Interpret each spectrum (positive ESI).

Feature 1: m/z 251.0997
86.097;39 = C5H12N+
88.039;59 = C3H6NO2+
110.071;92
120.081;18 = C8H10N+
129.102;17 = C6H13N2O+
138.053;148 = C5H9NNaO2+
146.060;309 = C9H8NO+
152.032;188 = C5H7NNaO3+ (C5H9NO lost)
154.084;130 = C6H13NNaO2+ (C4H3NO2 lost)
166.061;20
178.134;15
179.013;18
215.082;10
223.003;142
223.155;15
232.928;24
241.013;105
251.099;999 = precursor
-> Likely formula C10H16N2O4 ([M+Na]+, ion C10H16N2NaO4+). Eluted at 59 s.

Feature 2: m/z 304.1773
86.097;126 = C5H12N+
91.054;25
98.060;83 = C5H8NO+
120.081;55 = C8H10N+
127.050;34
132.102;64 = C6H14NO2+
145.061;42
172.112;26
173.056;34
175.087;27
200.107;42 = C13H14NO+
216.150;28
217.134;287 = C13H17N2O+ (C2H5N3O lost)
240.134;48
244.144;64 = C14H18N3O+ (CH4N2O lost)
245.128;932 = C14H17N2O2+ (CH5N3 lost)
287.150;145 = C15H19N4O2+ (NH3 lost)
304.176;999 = precursor
-> Likely N=C(N)NCCCC1NC(=O)C(Cc2ccccc2)NC1=O or a close isomer (C15H21N5O2, [M+H]+). Eluted at 60 s.
Ranked candidates for C15H21N5O2 [M+H]+: N=C(N)NCCCC1NC(=O)C(Cc2ccccc2)NC1=O: 72% | something else: 28%

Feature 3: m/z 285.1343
82.053;23
83.061;33 = C4H7N2+
110.071;486 = C5H8N3+
120.081;115 = C8H10N+
130.065;13
138.066;19
166.061;136 = C7H8N3O2+
212.118;241 = C13H14N3+ (C2H3NO2 lost)
224.118;15
240.113;23 = C14H14N3O+ (CH3NO lost)
257.140;155 = C14H17N4O+ (CO lost)
268.108;91 = C15H14N3O2+ (NH3 lost)
285.134;999 = precursor
-> Likely CYCLO(-HIS-PHE), O=C1NC(Cc2cnc[nH]2)C(=O)NC1Cc1ccccc1 or a close isomer (C15H16N4O2, [M+H]+). Eluted at 61 s.
Ranked candidates: CYCLO(-HIS-PHE), O=C1NC(Cc2cnc[nH]2)C(=O)NC1Cc1ccccc1 as [M+H]+: 71% | Phe-his, NC(Cc1ccccc1)C(=O)NC(Cc1cnc[nH]1)C(=O)O as [M+H-H2O]+: 9% | something else: 20%

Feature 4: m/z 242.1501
84.044;283 = C4H6NO+
86.097;494 = C5H12N+
129.066;354 = C5H9N2O2+
141.066;21
169.133;49 = C9H17N2O+ (C2H3NO2 lost)
197.128;999 = C10H17N2O2+ (CH3NO lost)
225.123;693 = C11H17N2O3+ (NH3 lost)
225.160;28
242.148;31 = precursor
-> [M+H]+ of C11H19N3O3; a weak lead is CC(C)CC1NC(=O)C(CCC(N)=O)NC1=O or something close to it. Eluted at 63 s.
Ranked candidates for C11H19N3O3 [M+H]+: CC(C)CC1NC(=O)C(CCC(N)=O)NC1=O: 64% | 3-(5-butan-2-yl-3,6-dioxopiperazin-2-yl)propanamide, CCC(C)C1NC(=O)C(CCC(N)=O)NC1=O (in silico): 3% | something else: 33%

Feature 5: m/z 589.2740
110.071;999 = C5H8N3+
155.093;400 = C6H11N4O+
181.097;231 = C9H13N2O2+
187.108;349 = C8H15N2O3+
191.081;805 = C10H11N2O2+
209.092;134 = C10H13N2O3+
226.119;213 = C10H16N3O3+
227.103;176 = C10H15N2O4+
249.099;161 = C11H13N4O3+
266.125;445 = C11H16N5O3+
286.103;170 = C11H16N3O6+
346.151;791 = C16H20N5O4+
363.178;626 = C16H23N6O4+
381.188;109 = C16H25N6O5+
446.215;240 = C20H28N7O5+
474.210;942 = C21H28N7O6+
572.246;106 = C26H34N7O8+ (NH3 lost)
589.273;809 = precursor
-> Likely formula C26H36N8O8 ([M+H]+, ion C26H37N8O8+). Eluted at 63 s.
Ranked candidates for C26H36N8O8 [M+H]+: NC(=O)CCC(NC(=O)C(Cc1cnc[nH]1)NC(=O)C1CCCN1C(=O)C1CCC(=O)N1)C(=O)N1CCCC1C(=O)O (in silico): 14% | something else: 86%

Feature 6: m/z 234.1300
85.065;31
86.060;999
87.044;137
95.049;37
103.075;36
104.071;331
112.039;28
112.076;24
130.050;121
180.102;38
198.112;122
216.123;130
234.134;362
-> No confident formula. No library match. Eluted at 63 s.

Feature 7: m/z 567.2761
179.043;21 = C6H8N2NaO3+
191.043;17 = C7H8N2NaO3+
208.070;21 = C7H11N3NaO3+
235.069;18 = C9H12N2NaO4+
252.095;22 = C9H15N3NaO4+
281.122;58 = C10H18N4NaO4+
283.101;32 = C9H16N4NaO5+
325.149;31
327.127;43
353.142;28 = C10H21N6O8+
371.154;37 = C13H24N4NaO7+
380.154;125 = C14H23N5NaO6+
424.180;160 = C16H27N5NaO7+
468.207;187 = C18H31N5NaO8+ (C5H9NO lost)
479.221;34 = C19H32N6NaO7+ (C4H8O2 lost)
523.248;128 = C21H36N6NaO8+ (C2H4O lost)
550.213;16
567.276;999 = precursor
-> Likely formula C23H40N6O9 ([M+Na]+, ion C23H40N6NaO9+). Eluted at 64 s.
Ranked candidates for C23H40N6O9 [M+Na]+: CC(C)C(NC(=O)C1CCCN1C(=O)C(NC(=O)C(CCC(N)=O)NC(=O)C(N)C(C)O)C(C)O)C(=O)O (in silico): 18% | something else: 82%

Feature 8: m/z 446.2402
84.044;24
86.097;59 = C5H12N+
118.065;24
129.066;35
144.081;36
146.060;228 = C9H8NO+
159.092;32
188.071;999 = C11H10NO2+
197.128;160 = C10H17N2O2+
205.097;268 = C11H13N2O2+
225.124;318 = C11H17N2O3+
242.150;100 = C11H20N3O3+
-> Likely formula C22H31N5O5 ([M+H]+, ion C22H32N5O5+). Eluted at 65 s.
Ranked candidates for C22H31N5O5 [M+H]+: CC(C)CC(NC(=O)C(N)CCC(N)=O)C(=O)NC(Cc1c[nH]c2ccccc12)C(=O)O: 25% | CCC(C)C(NC(=O)C(N)CCC(N)=O)C(=O)NC(Cc1c[nH]c2ccccc12)C(=O)O: 6% | CC(C)CC(N)C(=O)NC(CCC(N)=O)C(=O)NC(Cc1c[nH]c2ccccc12)C(=O)O: 5% | something else: 64%

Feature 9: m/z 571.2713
143.045;35
185.056;87 = C7H9N2O4+
187.108;999 = C8H15N2O3+
240.098;70 = C10H14N3O4+
258.109;33
268.093;379 = C11H14N3O5+
286.103;171 = C11H16N3O6+
339.167;97 = C15H23N4O5+
367.162;171 = C16H23N4O6+
385.171;30
-> Likely formula C24H38N6O10 ([M+H]+, ion C24H39N6O10+). Eluted at 66 s.

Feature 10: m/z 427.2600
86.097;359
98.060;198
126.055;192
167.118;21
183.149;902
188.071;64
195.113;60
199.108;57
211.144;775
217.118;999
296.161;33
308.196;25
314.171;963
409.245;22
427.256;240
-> Fragments with one fitting formula: 126.055 C6H8NO2+, 98.060 C5H8NO+, 86.097 C5H12N+. No confident formula. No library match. Eluted at 67 s.

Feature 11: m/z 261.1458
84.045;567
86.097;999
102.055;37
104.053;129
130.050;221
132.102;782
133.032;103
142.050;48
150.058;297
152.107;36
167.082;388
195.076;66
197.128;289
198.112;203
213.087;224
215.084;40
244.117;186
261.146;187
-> Composition C12H17N6O+; not identified further. May be an in-source fragment. Eluted at 71 s.

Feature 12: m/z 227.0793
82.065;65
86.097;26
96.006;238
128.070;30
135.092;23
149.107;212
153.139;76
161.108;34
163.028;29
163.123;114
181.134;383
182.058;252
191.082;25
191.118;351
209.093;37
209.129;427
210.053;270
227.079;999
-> Composition C11H12N2NaO2+; not identified further. Eluted at 73 s.

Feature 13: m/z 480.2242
84.045;32
118.065;24
120.081;185 = C8H10N+
144.081;34
146.060;247 = C9H8NO+
159.092;26
186.091;28
188.071;999 = C11H10NO2+
205.097;251 = C11H13N2O2+
231.113;198 = C13H15N2O2+
259.108;460 = C14H15N2O3+
276.134;107 = C14H18N3O3+
365.180;20
-> [M+H]+ of C25H29N5O5; a weak lead is NC(=O)CCC(N)C(=O)NC(Cc1ccccc1)C(=O)NC(Cc1c[nH]c2ccccc12)C(=O)O or something close to it. Eluted at 74 s.
Ranked candidates: NC(=O)CCC(N)C(=O)NC(Cc1ccccc1)C(=O)NC(Cc1c[nH]c2ccccc12)C(=O)O as [M+H]+: 41% | O=C(CCC1NC(=O)C(Cc2ccccc2)NC1=O)NC(Cc1c[nH]c2ccccc12)C(=O)O as [M+NH4]+: 6% | something else: 53%

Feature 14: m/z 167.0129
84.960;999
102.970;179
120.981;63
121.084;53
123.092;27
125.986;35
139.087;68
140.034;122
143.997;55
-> Likely calcium adduct ion: CaC5H7N2O2+. Eluted at 75 s.

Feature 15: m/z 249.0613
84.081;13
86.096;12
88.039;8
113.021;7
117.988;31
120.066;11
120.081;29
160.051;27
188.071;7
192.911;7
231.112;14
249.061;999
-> Fragments with one fitting formula: 88.039 C3H6NO2+. No confident formula. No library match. Eluted at 75 s.

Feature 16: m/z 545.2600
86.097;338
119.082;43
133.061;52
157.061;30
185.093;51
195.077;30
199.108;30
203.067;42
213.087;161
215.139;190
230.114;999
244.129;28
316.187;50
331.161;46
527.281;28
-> Fragments with one fitting formula: 86.097 C5H12N+. Tentative formulas, best first: C27H37N4O8+ 0.08. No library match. Eluted at 76 s.

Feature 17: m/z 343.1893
84.081;23 = C5H10N+
86.096;67 = C5H12N+
115.087;19
116.071;35 = C5H10NO2+
129.102;39 = C6H13N2O+
130.065;244 = C9H8N+
132.081;59 = C9H10N+
150.091;22 = C9H12NO+
153.066;126 = C7H9N2O2+
155.082;169 = C7H11N2O2+
170.061;70 = C11H8NO+
197.104;40 = C8H13N4O2+
200.139;23 = C9H18N3O2+
211.108;63
283.156;61 = C16H19N4O+ (CH4N2O lost)
284.139;548 = C16H18N3O2+ (CH5N3 lost)
326.161;172 = C17H20N5O2+ (NH3 lost)
343.188;999 = precursor
-> [M+H]+ of C17H22N6O2; a weak lead is NC(N)=NCCCC1NC(=O)C(Cc2c[nH]c3ccccc23)NC1=O or something close to it. Likely class: Indoles and derivatives. Eluted at 77 s.
Ranked candidates for C17H22N6O2 [M+H]+: NC(N)=NCCCC1NC(=O)C(Cc2c[nH]c3ccccc23)NC1=O: 54% | something else: 46%

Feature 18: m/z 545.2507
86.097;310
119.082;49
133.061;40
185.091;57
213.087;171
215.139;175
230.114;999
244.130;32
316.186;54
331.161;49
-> Fragments with one fitting formula: 86.097 C5H12N+. No confident formula. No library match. Eluted at 77 s.

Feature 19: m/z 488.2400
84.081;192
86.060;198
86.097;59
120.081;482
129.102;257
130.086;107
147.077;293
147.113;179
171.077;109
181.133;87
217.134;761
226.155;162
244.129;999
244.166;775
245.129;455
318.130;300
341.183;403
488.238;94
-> Fragments with one fitting formula: 171.077 C7H11N2O3+, 147.113 C6H15N2O2+, 147.077 C5H11N2O3+, 130.086 C6H12NO2+, 129.102 C6H13N2O+, 120.081 C8H10N+, 86.097 C5H12N+, 86.060 C4H8NO+, 84.081 C5H10N+. No confident formula. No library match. Eluted at 77 s.

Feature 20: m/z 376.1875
84.045;24
86.097;39
102.055;28
116.071;280 = C5H10NO2+
136.076;283 = C8H10NO+
217.082;46 = C8H13N2O5+
229.155;24
233.129;999 = C13H17N2O2+
245.076;35
261.123;380 = C14H17N2O3+
267.134;20
279.134;108 = C14H19N2O4+ (C5H7NO lost)
312.190;36
376.189;62 = precursor
-> Likely Pro-Tyr-Pro, O=C(NC(Cc1ccc(O)cc1)C(=O)N1CCCC1C(=O)O)C1CCCN1 or a close isomer (C19H25N3O5, [M+H]+). Eluted at 78 s.
Ranked candidates for C19H25N3O5 [M+H]+: Pro-Tyr-Pro, O=C(NC(Cc1ccc(O)cc1)C(=O)N1CCCC1C(=O)O)C1CCCN1: 72% | something else: 28%

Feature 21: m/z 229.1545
85.040;102 = C3H5N2O+
86.097;558 = C5H12N+
96.081;33
113.035;102 = C4H5N2O2+
113.107;97 = C6H13N2+
116.071;999 = C5H10NO2+
141.102;611 = C7H13N2O+ (C4H8O2 lost)
169.097;208 = C8H13N2O2+ (C3H8O lost)
183.113;21
201.123;23
211.108;719
229.155;150 = precursor
-> [M+H]+ of C11H20N2O3; a weak lead is 1-[(2S)-2-aminohexanoyl]pyrrolidine-2-carboxylic acid, CCCCC(N)C(=O)N1CCCC1C(=O)O or something close to it. Likely class: Carboxylic acids and derivatives. Eluted at 79 s.

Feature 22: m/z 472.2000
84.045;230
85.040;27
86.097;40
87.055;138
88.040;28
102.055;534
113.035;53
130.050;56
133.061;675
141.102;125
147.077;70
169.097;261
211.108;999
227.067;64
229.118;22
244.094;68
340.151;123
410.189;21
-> Fragments with one fitting formula: 169.097 C8H13N2O2+, 147.077 C5H11N2O3+, 141.102 C7H13N2O+, 130.050 C5H8NO3+, 113.035 C4H5N2O2+, 102.055 C4H8NO2+, 87.055 C3H7N2O+, 84.045 C4H6NO+. No confident formula. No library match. Eluted at 80 s.

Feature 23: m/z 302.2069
84.081;181 = C5H10N+
86.097;95 = C5H12N+
112.076;23
129.102;999 = C6H13N2O+
153.102;99 = C8H13N2O+
171.113;286 = C8H15N2O2+
189.123;81 = C8H17N2O3+
199.181;25
302.207;119 = precursor
-> Likely formula C14H27N3O4 ([M+H]+, ion C14H28N3O4+). Eluted at 81 s.
Ranked candidates for C14H27N3O4 [M+H]+: CC(=O)NC(CCCCN)C(=O)NC(CC(C)C)C(=O)O (in silico): 8% | CCC(C)C(NC(=O)C(CCCCN)NC(C)=O)C(=O)O (in silico): 3% | something else: 89%

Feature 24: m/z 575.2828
84.045;62 = C4H6NO+
84.081;90 = C5H10N+
98.060;92 = C5H8NO+
115.087;209 = C5H11N2O+
120.081;979 = C8H10N+
126.055;188 = C6H8NO2+
129.102;92 = C6H13N2O+
216.098;208 = C8H14N3O4+
217.082;107 = C8H13N2O5+
217.134;999 = C13H17N2O+
226.119;567 = C10H16N3O3+
228.106;68
245.129;742 = C14H17N2O2+
323.172;65 = C15H23N4O4+
331.161;848 = C13H23N4O6+
342.182;65 = C19H24N3O3+
428.214;962 = C18H30N5O7+
575.282;834 = precursor
-> Likely NC(=O)CCC(NC(=O)C1CCCN1C(=O)C1CCCN1C(=O)C(N)Cc1ccccc1)C(=O)NC(CO)C(=O)O or a close isomer (C27H38N6O8, [M+H]+). Eluted at 83 s.
Ranked candidates for C27H38N6O8 [M+H]+: NC(=O)CCC(NC(=O)C1CCCN1C(=O)C1CCCN1C(=O)C(N)Cc1ccccc1)C(=O)NC(CO)C(=O)O: 78% | something else: 22%

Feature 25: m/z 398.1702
86.096;26 = C5H12N+
110.072;44 = C5H8N3+
124.037;16
138.053;100 = C5H9NNaO2+
154.085;15
188.035;19 = C10H6NO3+
203.079;54 = C9H12N2NaO2+
204.063;127 = C9H11NNaO3+
214.048;77 = C10H9NNaO3+
221.090;183 = C9H14N2NaO3+
255.912;13
267.077;135
285.090;84
301.116;453 = C14H18N2NaO4+ (C5H7NO lost)
307.150;79 = C13H22N3NaO4+•
334.174;411
380.163;23
398.170;999 = precursor
-> Best ion formula, uncertain: C19H25N3NaO5+. This ion alone may not settle the call. Eluted at 83 s.

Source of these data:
Sample origin: Bacillus
MS platform: Q Exactive
This injection: medium: M solid medium; strain: 6639; setting: 37 C incubation
Data set: Bacillus 6639
